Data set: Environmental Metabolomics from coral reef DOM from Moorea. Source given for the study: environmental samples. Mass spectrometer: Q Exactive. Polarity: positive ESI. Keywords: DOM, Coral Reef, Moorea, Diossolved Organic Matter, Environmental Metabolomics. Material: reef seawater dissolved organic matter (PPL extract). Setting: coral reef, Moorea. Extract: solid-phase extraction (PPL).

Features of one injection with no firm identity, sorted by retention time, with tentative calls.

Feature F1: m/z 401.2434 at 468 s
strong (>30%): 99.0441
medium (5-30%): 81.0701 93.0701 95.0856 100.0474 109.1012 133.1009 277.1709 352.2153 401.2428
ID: Best ion formula, uncertain: C23H33N2O4+. Another ion of the same compound would help confirm this. Confidence 0.51.
Peak formulas, by exact mass: 81.0701 C6H9+; 93.0701 C7H9+; 95.0856 C7H11+; 99.0441 C5H7O2+; 109.1012 C8H13+; 133.1009 C10H13+; 352.2153 C22H28N2O2+•; 401.2428 C23H33N2O4+ (precursor)

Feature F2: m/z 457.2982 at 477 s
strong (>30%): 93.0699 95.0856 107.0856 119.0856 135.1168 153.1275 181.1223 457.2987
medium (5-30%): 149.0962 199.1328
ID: By mass alone: 153.1275 C10H17O+, 149.0962 C10H13O+, 135.1168 C10H15+, 119.0856 C9H11+, 107.0856 C8H11+, 95.0856 C7H11+, 93.0699 C7H9+. Formula candidates: C25H45O5S+, score 0.42.

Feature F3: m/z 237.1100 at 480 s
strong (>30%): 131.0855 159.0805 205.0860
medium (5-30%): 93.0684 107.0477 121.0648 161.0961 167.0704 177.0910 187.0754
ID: Best ion formula, uncertain: C13H17O4+. Confidence 0.83.
Peak formulas, by exact mass: 121.0648 C8H9O+; 131.0855 C10H11+; 159.0805 C11H11O+ loss of C2H6O3; 161.0961 C11H13O+ loss of C2H4O3; 167.0704 C9H11O3+ loss of C4H6O; 177.0910 C11H13O2+ loss of C2H4O2; 187.0754 C12H11O2+ loss of CH6O2; 205.0860 C12H13O3+ loss of CH4O

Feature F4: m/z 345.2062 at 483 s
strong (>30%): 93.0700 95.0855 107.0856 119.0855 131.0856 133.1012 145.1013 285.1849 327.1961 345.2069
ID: Mass differences fit H2O to 327.1961, C2H4O2 to 285.1849. By mass alone: 145.1013 C11H13+, 133.1012 C10H13+, 131.0856 C10H11+, 119.0855 C9H11+, 107.0856 C8H11+, 95.0855 C7H11+, 93.0700 C7H9+.

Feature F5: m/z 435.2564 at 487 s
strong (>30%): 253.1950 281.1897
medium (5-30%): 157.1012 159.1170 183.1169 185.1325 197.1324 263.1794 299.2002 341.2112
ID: Best ion formula, uncertain: C25H39O4S+. Confidence 0.53.
Peak formulas, by exact mass: 157.1012 C12H13+; 159.1170 C12H15+; 183.1169 C14H15+; 185.1325 C14H17+; 197.1324 C15H17+; 253.1950 C19H25+; 281.1897 C20H25O+; 299.2002 C20H27O2+; 341.2112 C22H29O3+ loss of C3H10OS

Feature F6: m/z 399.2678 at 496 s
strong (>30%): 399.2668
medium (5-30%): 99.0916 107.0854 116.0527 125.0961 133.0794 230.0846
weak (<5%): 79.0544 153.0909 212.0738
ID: Formula candidates: C21H39N2O3S+, score 0.57. The first would be C21H38N2O3S as [M+H]+. Assuming C21H39N2O3S+: fragment formulas: 230.0846 C10H16NO3S+, 212.0738 C10H14NO2S+, 153.0909 C9H13O2+, 133.0794 C5H13N2S+, 125.0961 C8H13O+, 116.0527 C5H10NS+, 107.0854 C8H11+, 99.0916 C5H11N2+, 79.0544 C6H7+.

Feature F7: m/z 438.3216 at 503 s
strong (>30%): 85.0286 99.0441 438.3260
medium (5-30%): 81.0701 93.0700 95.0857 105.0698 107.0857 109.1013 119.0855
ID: Formula candidates: C25H44NO5+, score 0.75. Assuming C25H44NO5+: assigned ions: 119.0855 C9H11+, 109.1013 C8H13+, 107.0857 C8H11+, 105.0698 C8H9+, 99.0441 C5H7O2+, 95.0857 C7H11+, 93.0700 C7H9+, 85.0286 C4H5O2+, 81.0701 C6H9+.

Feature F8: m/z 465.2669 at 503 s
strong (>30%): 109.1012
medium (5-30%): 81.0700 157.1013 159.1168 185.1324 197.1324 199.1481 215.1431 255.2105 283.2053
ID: By mass alone: 159.1168 C12H15+, 157.1013 C12H13+, 109.1012 C8H13+, 81.0700 C6H9+. Formula candidates: C26H41O5S+, score 0.48.

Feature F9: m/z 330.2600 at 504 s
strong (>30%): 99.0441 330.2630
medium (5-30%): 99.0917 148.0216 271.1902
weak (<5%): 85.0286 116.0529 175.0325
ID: By mass alone: 99.0917 C5H11N2+, 99.0441 C5H7O2+.

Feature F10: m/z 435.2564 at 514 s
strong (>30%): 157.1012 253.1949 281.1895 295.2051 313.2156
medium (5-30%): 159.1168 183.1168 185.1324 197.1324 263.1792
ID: Best ion formula, uncertain: C25H39O4S+. Confidence 0.53.
Peak formulas, by exact mass: 157.1012 C12H13+; 159.1168 C12H15+; 183.1168 C14H15+; 185.1324 C14H17+; 197.1324 C15H17+; 253.1949 C19H25+; 281.1895 C20H25O+; 295.2051 C21H27O+; 313.2156 C21H29O2+

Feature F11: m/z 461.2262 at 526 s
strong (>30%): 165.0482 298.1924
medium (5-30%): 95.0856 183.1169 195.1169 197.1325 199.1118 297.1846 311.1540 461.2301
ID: Formula candidates: C28H33N2O2S+, score 0.51. The first would be C28H32N2O2S as [M+H]+. Assuming C28H33N2O2S+: assigned ions: 311.1540 C22H19N2+, 297.1846 C20H25O2+, 199.1118 C14H15O+, 197.1325 C15H17+, 183.1169 C14H15+, 165.0482 C8H9N2S+, 95.0856 C7H11+.

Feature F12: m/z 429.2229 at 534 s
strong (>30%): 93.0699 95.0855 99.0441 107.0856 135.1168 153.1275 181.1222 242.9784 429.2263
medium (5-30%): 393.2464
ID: Mass differences fit HCl to 393.2464. By mass alone: 153.1275 C10H17O+, 135.1168 C10H15+, 107.0856 C8H11+, 99.0441 C5H7O2+, 95.0855 C7H11+, 93.0699 C7H9+. Formula candidates: C20H33N2O8+, score 0.49.

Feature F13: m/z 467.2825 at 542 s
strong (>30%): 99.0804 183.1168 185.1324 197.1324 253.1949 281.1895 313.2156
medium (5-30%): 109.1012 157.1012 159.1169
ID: By mass alone: 159.1169 C12H15+, 157.1012 C12H13+, 109.1012 C8H13+, 99.0804 C6H11O+.

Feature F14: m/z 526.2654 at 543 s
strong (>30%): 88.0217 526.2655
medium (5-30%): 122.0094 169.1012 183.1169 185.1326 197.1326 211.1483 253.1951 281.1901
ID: By mass alone: 169.1012 C13H13+. Formula candidates: C27H44NO5S2+, score 0.27.

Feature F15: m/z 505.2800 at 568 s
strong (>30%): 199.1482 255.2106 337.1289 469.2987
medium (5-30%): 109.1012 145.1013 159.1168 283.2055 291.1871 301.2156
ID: Best ion formula, uncertain: C28H41O8+. Confidence 0.63.
Peak formulas, by exact mass: 109.1012 C8H13+; 145.1013 C11H13+; 159.1168 C12H15+; 199.1482 C15H19+; 255.2106 C19H27+; 283.2055 C20H27O+; 301.2156 C20H29O2+; 337.1289 C17H21O7+
